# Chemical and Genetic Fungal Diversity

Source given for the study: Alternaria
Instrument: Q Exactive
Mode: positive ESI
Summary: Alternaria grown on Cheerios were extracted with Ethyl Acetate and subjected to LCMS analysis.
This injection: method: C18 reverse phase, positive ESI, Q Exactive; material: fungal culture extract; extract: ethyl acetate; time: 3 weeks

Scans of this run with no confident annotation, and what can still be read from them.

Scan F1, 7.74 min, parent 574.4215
574.422 ... 259 [precursor]
185.077 ... 47
184.073 ... 999 [C5H15NO4P+]
125.000 ... 92 [C2H6O4P+]
104.107 ... 117 [C5H14NO+]
87.100 ... 10
86.096 ... 200 [C5H12N+]
60.081 ... 48 [C3H10N+]
Assignment: Likely the lipid LPC 23:1 or its isomer PC O-23:1 (C31H62NO7P, [M+H-H2O]+).

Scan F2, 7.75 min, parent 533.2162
421.164 ... 43 [C25H25O6+]
300.094 ... 97
299.091 ... 941 [C17H15O5+]
284.068 ... 44
273.112 ... 310 [C16H17O4+]
271.096 ... 115 [C16H15O4+]
271.060 ... 43 [C15H11O5+]
249.112 ... 50 [C14H17O4+]
245.117 ... 66 [C15H17O3+]
244.105 ... 91
243.101 ... 999 [C15H15O3+]
231.101 ... 154 [C14H15O3+]
217.122 ... 62 [C14H17O2+]
203.106 ... 101 [C13H15O2+]
193.049 ... 572 [C10H9O4+]
181.049 ... 92 [C9H9O4+]
175.111 ... 51 [C12H15O+]
135.044 ... 91 [C8H7O2+]
119.085 ... 45 [C9H11+]
95.049 ... 999 [C6H7O+]
67.054 ... 337 [C5H7+]
59.049 ... 63 [C3H7O+]
Assignment: Tentative composition C31H33O8+.

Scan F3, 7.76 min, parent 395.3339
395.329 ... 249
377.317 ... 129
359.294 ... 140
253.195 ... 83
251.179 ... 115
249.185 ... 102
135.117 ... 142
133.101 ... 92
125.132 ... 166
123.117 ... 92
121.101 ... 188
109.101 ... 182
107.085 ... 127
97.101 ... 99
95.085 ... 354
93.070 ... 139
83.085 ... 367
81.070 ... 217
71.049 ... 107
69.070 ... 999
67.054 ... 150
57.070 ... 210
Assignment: By mass alone: 135.117 C10H15+, 133.101 C10H13+, 125.132 C9H17+, 123.117 C9H15+, 121.101 C9H13+, 109.101 C8H13+, 107.085 C8H11+, 97.101 C7H13+, 95.085 C7H11+, 93.070 C7H9+, 83.085 C6H11+, 81.070 C6H9+, 71.049 C4H7O+, 69.070 C5H9+, 67.054 C5H7+, 57.070 C4H9+. Tentative formulas, best first: C25H47OS+ 0.15. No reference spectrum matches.
